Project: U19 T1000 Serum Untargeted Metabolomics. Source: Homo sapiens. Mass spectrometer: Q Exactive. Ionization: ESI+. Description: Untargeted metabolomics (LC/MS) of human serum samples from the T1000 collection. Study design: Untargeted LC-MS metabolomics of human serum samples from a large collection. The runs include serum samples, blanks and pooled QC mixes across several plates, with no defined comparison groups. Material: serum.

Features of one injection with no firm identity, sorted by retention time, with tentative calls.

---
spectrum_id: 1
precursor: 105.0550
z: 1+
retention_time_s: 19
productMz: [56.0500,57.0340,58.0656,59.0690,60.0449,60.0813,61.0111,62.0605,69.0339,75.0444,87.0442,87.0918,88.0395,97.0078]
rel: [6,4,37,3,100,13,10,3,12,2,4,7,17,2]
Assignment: Ion C4H9O3+, likely [M+H]+ of C4H8O3; structure open. Much of the strong signal is not assigned to this ion.

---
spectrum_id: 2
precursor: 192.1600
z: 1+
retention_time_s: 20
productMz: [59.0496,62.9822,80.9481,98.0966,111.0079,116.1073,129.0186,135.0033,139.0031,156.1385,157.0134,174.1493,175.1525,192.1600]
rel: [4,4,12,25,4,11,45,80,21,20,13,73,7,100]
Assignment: [M+H]+ of C9H21NO3; best candidate, uncertain: Triisopropanolamine, CC(O)CN(CC(C)O)CC(C)O.

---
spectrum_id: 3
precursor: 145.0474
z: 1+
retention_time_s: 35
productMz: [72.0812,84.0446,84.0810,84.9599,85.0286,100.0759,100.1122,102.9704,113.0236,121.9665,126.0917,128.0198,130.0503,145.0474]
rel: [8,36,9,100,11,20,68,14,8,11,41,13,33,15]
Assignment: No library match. No confident formula. Losses from the precursor: NH3 to 128.0198.

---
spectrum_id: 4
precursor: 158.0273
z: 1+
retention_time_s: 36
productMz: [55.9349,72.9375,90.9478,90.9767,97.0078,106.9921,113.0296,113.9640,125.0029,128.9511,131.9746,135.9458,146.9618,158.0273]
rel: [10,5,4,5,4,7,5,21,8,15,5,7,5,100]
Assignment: Reads as inorganic or metal-containing ion. (p = 0.80)

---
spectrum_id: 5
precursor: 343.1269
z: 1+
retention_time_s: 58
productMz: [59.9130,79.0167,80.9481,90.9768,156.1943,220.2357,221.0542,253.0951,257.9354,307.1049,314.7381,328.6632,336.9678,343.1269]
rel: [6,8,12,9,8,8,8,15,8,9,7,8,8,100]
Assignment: Ion formula probably C16H20N2NaO5+. This scan alone may not settle the call.

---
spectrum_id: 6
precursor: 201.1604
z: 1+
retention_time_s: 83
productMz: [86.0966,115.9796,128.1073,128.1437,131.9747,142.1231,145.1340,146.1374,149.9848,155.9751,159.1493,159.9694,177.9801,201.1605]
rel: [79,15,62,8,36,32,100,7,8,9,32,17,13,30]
ann: ["C5H12N+",null,"C7H14NO+ (C3H7NO lost)","C8H18N+ (C2H3NO2 lost)",null,"C8H16NO+ (C2H5NO lost)","C7H17N2O+ (C3H4O lost)",null,null,null,"C8H19N2O+ (C2H2O lost)",null,null,"C10H21N2O2+ (precursor)"]
Assignment: Ion formula probably C10H21N2O2+. The call may need more than this one scan. (p = 0.79).
Possible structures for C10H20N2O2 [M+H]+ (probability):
  CCC(=O)NCCCCCNC(C)=O (in silico) (0.11)
  other (0.89)

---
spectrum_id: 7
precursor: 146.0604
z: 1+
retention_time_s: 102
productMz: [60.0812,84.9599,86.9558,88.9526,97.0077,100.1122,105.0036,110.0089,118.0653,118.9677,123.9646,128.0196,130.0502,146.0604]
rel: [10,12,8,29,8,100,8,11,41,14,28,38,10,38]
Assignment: Ion formula probably C9H8NO+. Much of the strong signal is not assigned to this ion.

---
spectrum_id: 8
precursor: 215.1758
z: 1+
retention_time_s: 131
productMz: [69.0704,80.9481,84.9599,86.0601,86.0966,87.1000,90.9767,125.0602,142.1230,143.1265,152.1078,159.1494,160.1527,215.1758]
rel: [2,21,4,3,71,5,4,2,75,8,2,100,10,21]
ann: [null,null,null,null,"C5H12N+",null,null,null,"C8H16NO+ (*CCCCCNC(=O)CC)",null,null,"C8H19N2O+ (*NCCCCCNC(=O)CC)",null,"C11H23N2O2+ (precursor)"]
Assignment: Likely N-[5-(propanoylamino)pentyl]propanamide, CCC(=O)NCCCCCNC(=O)CC (C11H22N2O2, [M+H]+). (p = 0.73).
Possible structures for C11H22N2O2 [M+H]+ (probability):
  N-[5-(propanoylamino)pentyl]propanamide, CCC(=O)NCCCCCNC(=O)CC (0.73)
  other (0.27)
